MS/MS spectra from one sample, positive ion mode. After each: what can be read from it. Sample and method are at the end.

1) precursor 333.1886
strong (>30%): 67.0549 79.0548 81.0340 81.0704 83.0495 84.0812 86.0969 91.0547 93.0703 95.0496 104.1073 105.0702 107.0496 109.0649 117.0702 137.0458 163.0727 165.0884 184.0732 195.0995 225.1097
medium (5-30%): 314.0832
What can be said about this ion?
Small ions: 117.0702 C9H9+, 107.0496 C7H7O+, 105.0702 C8H9+, 104.1073 C5H14NO+, 95.0496 C6H7O+, 93.0703 C7H9+, 91.0547 C7H7+, 86.0969 C5H12N+, 84.0812 C5H10N+, 83.0495 C5H7O+, 81.0704 C6H9+, 81.0340 C5H5O+, 79.0548 C6H7+, 67.0549 C5H7+. Commonly read as 104.1073 (choline), 91.0547 (benzyl or tropylium), 84.0812 (lysine or pipecolate immonium), though other structures fit. No confident formula. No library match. Elutes at 139 s.

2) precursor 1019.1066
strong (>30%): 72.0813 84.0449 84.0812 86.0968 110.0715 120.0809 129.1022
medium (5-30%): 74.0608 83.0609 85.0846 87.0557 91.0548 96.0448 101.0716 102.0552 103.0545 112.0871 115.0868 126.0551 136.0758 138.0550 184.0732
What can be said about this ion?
Small ions: 120.0809 C8H10N+, 115.0868 C5H11N2O+, 112.0871 C5H10N3+, 110.0715 C5H8N3+, 103.0545 C8H7+, 102.0552 C4H8NO2+, 101.0716 C4H9N2O+, 96.0448 C5H6NO+, 91.0548 C7H7+, 87.0557 C3H7N2O+, 86.0968 C5H12N+, 84.0812 C5H10N+, 84.0449 C4H6NO+, 83.0609 C4H7N2+, 74.0608 C3H8NO+, 72.0813 C4H10N+. Commonly read as 120.0809 (phenylalanine immonium), 110.0715 (histidine immonium), 84.0812 (lysine or pipecolate immonium), though other structures fit. No confident formula. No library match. Elutes at 357 s.

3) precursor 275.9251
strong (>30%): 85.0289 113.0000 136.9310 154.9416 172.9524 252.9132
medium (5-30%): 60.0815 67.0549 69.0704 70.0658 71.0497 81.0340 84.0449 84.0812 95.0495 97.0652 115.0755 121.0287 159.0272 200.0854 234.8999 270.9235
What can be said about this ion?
Small ions: 71.0497 C4H7O+, 70.0658 C4H8N+, 69.0704 C5H9+, 67.0549 C5H7+, 60.0815 C3H10N+. No confident formula. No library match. Elutes at 29 s.

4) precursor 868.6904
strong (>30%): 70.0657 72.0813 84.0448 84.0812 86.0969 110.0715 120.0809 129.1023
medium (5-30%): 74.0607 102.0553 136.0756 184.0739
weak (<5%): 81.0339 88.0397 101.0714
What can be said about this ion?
Small ions: 120.0809 C8H10N+, 110.0715 C5H8N3+, 102.0553 C4H8NO2+, 86.0969 C5H12N+, 84.0812 C5H10N+, 84.0448 C4H6NO+, 74.0607 C3H8NO+, 72.0813 C4H10N+, 70.0657 C4H8N+. Commonly read as 120.0809 (phenylalanine immonium), 110.0715 (histidine immonium), 84.0812 (lysine or pipecolate immonium), though other structures fit. No confident formula. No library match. Elutes at 366 s.

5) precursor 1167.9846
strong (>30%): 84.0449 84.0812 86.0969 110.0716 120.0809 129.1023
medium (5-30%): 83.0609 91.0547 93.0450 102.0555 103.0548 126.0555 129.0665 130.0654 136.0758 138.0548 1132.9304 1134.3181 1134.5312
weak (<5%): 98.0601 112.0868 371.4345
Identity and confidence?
Small ions: 130.0654 C9H8N+, 129.0665 C5H9N2O2+, 126.0555 C6H8NO2+, 120.0809 C8H10N+, 110.0716 C5H8N3+, 103.0548 C8H7+, 102.0555 C4H8NO2+, 93.0450 C5H5N2+, 91.0547 C7H7+, 86.0969 C5H12N+, 84.0812 C5H10N+, 84.0449 C4H6NO+, 83.0609 C4H7N2+. Commonly read as 120.0809 (phenylalanine immonium), 110.0716 (histidine immonium), 86.0969 (leucine or isoleucine immonium), though other structures fit. No confident formula. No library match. Elutes at 369 s.

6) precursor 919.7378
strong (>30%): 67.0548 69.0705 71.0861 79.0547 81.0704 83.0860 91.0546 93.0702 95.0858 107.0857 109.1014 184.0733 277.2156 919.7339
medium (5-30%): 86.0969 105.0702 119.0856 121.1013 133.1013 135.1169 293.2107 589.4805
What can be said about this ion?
Small ions: 135.1169 C10H15+, 133.1013 C10H13+, 121.1013 C9H13+, 119.0856 C9H11+, 109.1014 C8H13+, 107.0857 C8H11+, 105.0702 C8H9+, 95.0858 C7H11+, 93.0702 C7H9+, 91.0546 C7H7+, 86.0969 C5H12N+, 83.0860 C6H11+, 81.0704 C6H9+, 79.0547 C6H7+, 71.0861 C5H11+, 69.0705 C5H9+, 67.0548 C5H7+. Commonly read as 91.0546 (benzyl or tropylium), though other structures fit. No confident formula. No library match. Elutes at 269 s.

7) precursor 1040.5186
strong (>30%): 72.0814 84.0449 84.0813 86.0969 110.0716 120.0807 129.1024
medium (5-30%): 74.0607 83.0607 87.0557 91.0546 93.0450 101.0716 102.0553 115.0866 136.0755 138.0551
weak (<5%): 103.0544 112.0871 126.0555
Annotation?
Small ions: 120.0807 C8H10N+, 115.0866 C5H11N2O+, 110.0716 C5H8N3+, 102.0553 C4H8NO2+, 101.0716 C4H9N2O+, 93.0450 C5H5N2+, 91.0546 C7H7+, 87.0557 C3H7N2O+, 86.0969 C5H12N+, 84.0813 C5H10N+, 84.0449 C4H6NO+, 83.0607 C4H7N2+, 74.0607 C3H8NO+, 72.0814 C4H10N+. Commonly read as 120.0807 (phenylalanine immonium), 110.0716 (histidine immonium), 86.0969 (leucine or isoleucine immonium), though other structures fit. No confident formula. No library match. Elutes at 366 s.

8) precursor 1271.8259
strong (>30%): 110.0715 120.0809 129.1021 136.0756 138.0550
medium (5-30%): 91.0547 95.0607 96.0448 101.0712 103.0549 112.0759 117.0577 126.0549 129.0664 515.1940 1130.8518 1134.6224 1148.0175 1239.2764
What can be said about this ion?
Small ions: 129.0664 C5H9N2O2+, 120.0809 C8H10N+, 112.0759 C6H10NO+, 110.0715 C5H8N3+, 103.0549 C8H7+, 101.0712 C4H9N2O+, 96.0448 C5H6NO+, 95.0607 C5H7N2+, 91.0547 C7H7+. Commonly read as 120.0809 (phenylalanine immonium), 110.0715 (histidine immonium), though other structures fit. No confident formula. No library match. Elutes at 368 s.

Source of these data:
Source: Mus musculus
Instrument: Q Exactive
Preparation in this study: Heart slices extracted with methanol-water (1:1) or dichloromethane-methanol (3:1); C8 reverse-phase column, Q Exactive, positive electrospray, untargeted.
Material: heart slices
Treatment: carnitine
Extract: methanol-water (1:1)
Latitude and longitude as deposited: 35.19 N, 97.44 W
Method: C8 column, positive mode, Q Exactive
Dataset: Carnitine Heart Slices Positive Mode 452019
